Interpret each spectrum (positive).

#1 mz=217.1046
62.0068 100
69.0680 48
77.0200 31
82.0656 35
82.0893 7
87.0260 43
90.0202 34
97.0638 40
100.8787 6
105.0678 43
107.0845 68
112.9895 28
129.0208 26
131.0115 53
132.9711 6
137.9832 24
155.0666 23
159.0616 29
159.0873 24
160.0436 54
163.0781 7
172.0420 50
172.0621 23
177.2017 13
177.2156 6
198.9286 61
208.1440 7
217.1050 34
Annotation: Fragments with one fitting formula: 107.0845 C8H11+, 82.0656 C5H8N+. Observed at 12.3 min.

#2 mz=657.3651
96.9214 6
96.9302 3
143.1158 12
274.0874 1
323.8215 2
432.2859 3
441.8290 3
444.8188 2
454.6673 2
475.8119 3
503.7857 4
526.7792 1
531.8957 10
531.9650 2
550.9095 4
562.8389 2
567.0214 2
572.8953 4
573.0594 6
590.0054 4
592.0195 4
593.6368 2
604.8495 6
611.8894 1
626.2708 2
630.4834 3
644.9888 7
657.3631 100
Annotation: Ion formula C28H58NaO15+; adduct and structure open. Another ion of the same compound would help confirm this. Observed at 12.2 min.

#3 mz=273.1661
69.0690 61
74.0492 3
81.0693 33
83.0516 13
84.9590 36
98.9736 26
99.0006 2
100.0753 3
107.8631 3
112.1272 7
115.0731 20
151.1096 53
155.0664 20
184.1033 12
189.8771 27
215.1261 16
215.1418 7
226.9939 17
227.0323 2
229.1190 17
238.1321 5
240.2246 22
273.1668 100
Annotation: Fragments with one fitting formula: 81.0693 C6H9+, 69.0690 C5H9+. Observed at 11.9 min.

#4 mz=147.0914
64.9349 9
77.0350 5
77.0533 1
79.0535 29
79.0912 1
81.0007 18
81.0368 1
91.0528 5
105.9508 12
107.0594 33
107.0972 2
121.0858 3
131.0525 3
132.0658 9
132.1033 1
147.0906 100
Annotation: C9H11N2+; most likely C9H10N2 as [M+H]+. No structure assigned. (p = 0.80). Observed at 12.1 min.
Peaks:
147.0906 C9H11N2+ (precursor)
107.0594 C6H7N2+ (C3H4 lost)
79.0535 C6H7+ (C3H4N2 lost)
Candidates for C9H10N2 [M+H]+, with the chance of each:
2,6-dimethyl-1H-benzimidazole, Cc1ccc2nc(C)[nH]c2c1 (0.07)
5-[(3E)-hexa-1,3,5-trien-3-yl]-1H-imidazole, C=CC=C(C=C)c1cnc[nH]1 (0.04)
something else (0.89)

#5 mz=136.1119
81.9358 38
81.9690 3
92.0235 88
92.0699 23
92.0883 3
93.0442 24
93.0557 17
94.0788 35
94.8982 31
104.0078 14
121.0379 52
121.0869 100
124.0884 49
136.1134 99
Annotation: Ion formula C9H14N+; adduct and structure open. A better scan would help confirm this. Much of the strong signal is not assigned to this ion. Observed at 12.1 min.

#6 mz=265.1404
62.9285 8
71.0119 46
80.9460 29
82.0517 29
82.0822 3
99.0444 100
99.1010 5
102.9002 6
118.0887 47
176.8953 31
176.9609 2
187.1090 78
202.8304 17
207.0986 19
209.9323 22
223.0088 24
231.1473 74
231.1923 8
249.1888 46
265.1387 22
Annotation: Fragments with one fitting formula: 99.0444 C5H7O2+, 71.0119 C3H3O2+. Observed at 12.0 min.

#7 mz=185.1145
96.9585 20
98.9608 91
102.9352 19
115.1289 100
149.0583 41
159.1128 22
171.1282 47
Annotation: Tentative composition C8H18NaO3+. Another ion of the same compound would help confirm this. Much of the strong signal is not assigned to this ion. Observed at 12.1 min.

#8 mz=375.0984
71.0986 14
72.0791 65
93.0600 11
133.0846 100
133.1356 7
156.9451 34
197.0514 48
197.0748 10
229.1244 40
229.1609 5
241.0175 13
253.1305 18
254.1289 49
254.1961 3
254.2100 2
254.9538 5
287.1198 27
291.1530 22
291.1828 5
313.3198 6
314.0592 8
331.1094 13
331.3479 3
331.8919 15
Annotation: Tentative composition C16H20N2NaO5S+. A better scan would help confirm this. Observed at 12.2 min.

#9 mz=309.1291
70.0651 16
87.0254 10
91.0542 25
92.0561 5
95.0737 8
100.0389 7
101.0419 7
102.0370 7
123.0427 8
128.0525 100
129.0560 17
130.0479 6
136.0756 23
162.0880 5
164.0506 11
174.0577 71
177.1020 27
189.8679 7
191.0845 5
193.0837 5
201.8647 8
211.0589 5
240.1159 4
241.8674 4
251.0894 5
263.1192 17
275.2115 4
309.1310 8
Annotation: Fragments with one fitting formula: 100.0389 C4H6NO2+, 91.0542 C7H7+, 70.0651 C4H8N+. Observed at 12.1 min.

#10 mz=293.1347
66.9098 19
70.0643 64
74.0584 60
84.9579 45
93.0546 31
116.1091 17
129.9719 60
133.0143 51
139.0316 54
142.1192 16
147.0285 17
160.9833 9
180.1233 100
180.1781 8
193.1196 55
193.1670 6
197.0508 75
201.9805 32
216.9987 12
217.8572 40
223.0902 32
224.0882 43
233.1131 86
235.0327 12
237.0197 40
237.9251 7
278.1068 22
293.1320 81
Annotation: Neutral losses: C2H4O2 to 233.1131. Fragments with one fitting formula: 93.0546 C3H9O3+, 70.0643 C4H8N+. Observed at 12.0 min.

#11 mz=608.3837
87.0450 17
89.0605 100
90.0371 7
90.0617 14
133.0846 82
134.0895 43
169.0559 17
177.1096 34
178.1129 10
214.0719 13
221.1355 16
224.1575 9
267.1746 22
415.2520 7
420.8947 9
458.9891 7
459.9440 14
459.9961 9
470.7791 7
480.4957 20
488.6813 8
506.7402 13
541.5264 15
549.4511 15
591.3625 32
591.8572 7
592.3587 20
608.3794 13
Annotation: Best structure, with high confidence: HO-PEG13-OH, OCCOCCOCCOCCOCCOCCOCCOCCOCCOCCOCCOCCOCCO (C26H54O14, [M+NH4]+). Observed at 12.0 min.

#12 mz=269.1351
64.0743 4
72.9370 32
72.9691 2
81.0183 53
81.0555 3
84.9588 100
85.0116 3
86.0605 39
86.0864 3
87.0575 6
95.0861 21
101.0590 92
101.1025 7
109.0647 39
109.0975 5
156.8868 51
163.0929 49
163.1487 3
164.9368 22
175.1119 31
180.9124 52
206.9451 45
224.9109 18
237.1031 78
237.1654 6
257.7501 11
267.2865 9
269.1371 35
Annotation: Fragments with one fitting formula: 95.0861 C7H11+, 86.0605 C4H8NO+. Observed at 12.2 min.

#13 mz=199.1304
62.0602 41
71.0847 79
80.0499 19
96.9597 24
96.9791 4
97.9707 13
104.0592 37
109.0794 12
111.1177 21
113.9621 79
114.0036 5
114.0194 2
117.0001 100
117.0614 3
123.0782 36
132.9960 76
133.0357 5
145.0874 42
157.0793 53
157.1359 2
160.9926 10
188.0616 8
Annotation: Fragments with one fitting formula: 71.0847 C5H11+, 62.0602 C2H8NO+. Observed at 12.0 min.

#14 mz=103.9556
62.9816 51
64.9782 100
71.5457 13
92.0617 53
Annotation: Likely inorganic or metal-containing ion. A better scan would help confirm this. (p = 0.78). Observed at 12.1 min.

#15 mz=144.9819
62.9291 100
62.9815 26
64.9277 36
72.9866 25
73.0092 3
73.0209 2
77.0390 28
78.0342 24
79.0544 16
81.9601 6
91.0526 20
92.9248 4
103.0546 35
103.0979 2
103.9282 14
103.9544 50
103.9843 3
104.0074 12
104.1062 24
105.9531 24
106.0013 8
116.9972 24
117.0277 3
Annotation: Likely inorganic or metal-containing ion. A better scan would help confirm this. (p = 0.78). Observed at 12.0 min.

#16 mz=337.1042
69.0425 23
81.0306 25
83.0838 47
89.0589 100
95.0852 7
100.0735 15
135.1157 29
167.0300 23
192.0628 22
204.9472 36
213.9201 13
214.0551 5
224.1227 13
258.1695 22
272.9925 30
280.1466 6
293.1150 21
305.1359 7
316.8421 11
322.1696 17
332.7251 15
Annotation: Neutral losses: CO2 to 293.1150. Fragments with one fitting formula: 95.0852 C7H11+, 89.0589 C4H9O2+. Observed at 12.2 min.

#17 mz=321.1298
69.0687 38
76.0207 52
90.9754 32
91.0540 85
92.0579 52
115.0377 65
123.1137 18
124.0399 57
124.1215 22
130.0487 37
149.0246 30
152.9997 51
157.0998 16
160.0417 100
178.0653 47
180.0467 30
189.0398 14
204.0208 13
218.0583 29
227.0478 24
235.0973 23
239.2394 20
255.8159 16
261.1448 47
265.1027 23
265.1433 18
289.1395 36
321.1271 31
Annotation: Fragments with one fitting formula: 124.0399 C6H6NO2+, 91.0540 C7H7+. Observed at 12.1 min.

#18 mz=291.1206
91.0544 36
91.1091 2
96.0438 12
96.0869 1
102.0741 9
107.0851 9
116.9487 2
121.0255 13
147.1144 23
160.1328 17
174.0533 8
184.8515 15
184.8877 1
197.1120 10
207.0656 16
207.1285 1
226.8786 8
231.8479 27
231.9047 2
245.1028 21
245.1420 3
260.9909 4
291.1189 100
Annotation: Fragments with one fitting formula: 107.0851 C8H11+, 91.0544 C7H7+. Observed at 12.3 min.

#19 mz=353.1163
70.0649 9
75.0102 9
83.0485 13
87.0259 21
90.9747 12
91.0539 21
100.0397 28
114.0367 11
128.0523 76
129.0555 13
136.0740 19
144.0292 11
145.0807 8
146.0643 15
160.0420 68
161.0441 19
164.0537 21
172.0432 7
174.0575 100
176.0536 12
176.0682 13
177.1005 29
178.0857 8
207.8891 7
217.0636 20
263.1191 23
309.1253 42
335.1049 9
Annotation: [M+H]+ of C16H20N2O5S; best candidate, uncertain: Benzylpenicilloic acid, CC1(C)SC(C(NC(=O)Cc2ccccc2)C(=O)O)NC1C(=O)O. Likely class: Carboxylic acids and derivatives. (p = 0.66). Observed at 12.2 min.
Peaks:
335.1049 C16H19N2O4S+ (H2O lost)
309.1253 C15H21N2O3S+ (CO2 lost)
217.0636 C8H13N2O3S+ (C8H8O2 lost)
178.0857 C10H12NO2+ (C6H9NO3S lost)
176.0536 C10H10NS+ (C6H11NO5 lost)
174.0575 C7H12NO2S+ (C9H9NO3 lost)
172.0432 C7H10NO2S+ (C9H11NO3 lost)
160.0420 C6H10NO2S+ (C10H11NO3 lost)
144.0292 C5H6NO4+
128.0523 C6H10NS+
114.0367 C5H8NS+
100.0397 C4H6NO2+
91.0539 C7H7+
87.0259 C4H7S+
83.0485 C5H7O+
70.0649 C4H8N+
Candidates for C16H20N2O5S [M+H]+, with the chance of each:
Benzylpenicilloic acid, CC1(C)SC(C(NC(=O)Cc2ccccc2)C(=O)O)NC1C(=O)O (0.66)
CC1(C)C(C(=O)O)N2C(=O)C(NC(=O)Cc3ccccc3)C2[SH]1O (0.07)
something else (0.27)

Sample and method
Sample origin: Homo sapiens
Mass spectrometer: 6540 Q-TOF LC/MS
Sample metadata: material: MAIT cells (CD161+ TCR Va7.2+), intracellular extract; treatment: anti-CD3/CD28 antibodies; time: 16 h
Study: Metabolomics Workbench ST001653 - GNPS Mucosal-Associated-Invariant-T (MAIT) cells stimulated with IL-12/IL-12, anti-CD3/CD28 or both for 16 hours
